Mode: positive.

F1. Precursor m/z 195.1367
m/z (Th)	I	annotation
81.070	149	C6H9+ (loss of C6H10O2)
83.085	73	C6H11+ (loss of C6H8O2)
91.053	56	C7H7+ (loss of C5H12O2)
93.071	158	C7H9+ (loss of C5H10O2)
95.043	34
95.086	91	C7H11+ (loss of C5H8O2)
97.065	39	C6H9O+ (loss of C6H10O)
107.083	90
111.069	31
120.057	27
121.106	49
133.103	56	C10H13+ (loss of C2H6O2)
135.090	57
135.119	162	C10H15+ (loss of C2H4O2)
136.118	37
147.102	28
149.098	29	C10H13O+ (loss of C2H6O)
149.130	200
150.139	32
151.096	28
159.118	132	C12H15+ (loss of 2 H2O)
160.117	44
161.127	32
167.146	37
175.080	37
177.100	34
177.125	134
195.137	999	C12H19O2+ precursor
Assignment: Ion formula C12H19O2+; adduct and structure open. Retention 248 s.
Candidates for C12H18O2 [M+H]+, with the chance of each: 11-oxatricyclo[4.4.3.01,6]tridecan-12-one, O=C1CC23CCCCC2(CCCC3)O1: 9%; Cnidilide, CCCCC1OC(=O)C2C=CCCC12: 7%; 11-oxadispiro[4.0.46.35]tridecan-12-one, O=C1CC2(CCCC2)C2(CCCC2)O1: 4%; none of these: 80%

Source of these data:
Source given for the study: environmental samples
Instrument: maXis
Treatment: cadaver decomposition
Setting: semi-arid steppe facility
Method: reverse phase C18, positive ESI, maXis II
Material: soil swab near human cadaver
Study: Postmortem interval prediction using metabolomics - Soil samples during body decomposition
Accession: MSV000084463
